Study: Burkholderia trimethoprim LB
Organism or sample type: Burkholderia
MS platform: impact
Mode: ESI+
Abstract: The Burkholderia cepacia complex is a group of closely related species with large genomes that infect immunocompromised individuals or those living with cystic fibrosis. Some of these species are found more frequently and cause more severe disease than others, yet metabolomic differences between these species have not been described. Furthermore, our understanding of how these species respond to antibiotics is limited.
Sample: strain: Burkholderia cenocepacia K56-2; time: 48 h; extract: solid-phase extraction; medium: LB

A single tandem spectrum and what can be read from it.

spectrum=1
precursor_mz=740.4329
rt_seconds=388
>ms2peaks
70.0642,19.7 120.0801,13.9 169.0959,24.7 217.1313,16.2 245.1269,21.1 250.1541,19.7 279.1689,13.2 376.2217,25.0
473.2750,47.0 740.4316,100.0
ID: Ion C38H58N7O8+, likely [M+H]+ of C38H57N7O8; structure open.
Peaks:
  740.4316 precursor
  279.1689 C15H23N2O3+
  250.1541 C13H20N3O2+
  245.1269 C14H17N2O2+
  169.0959 C8H13N2O2+
  120.0801 C8H10N+
  70.0642 C4H8N+
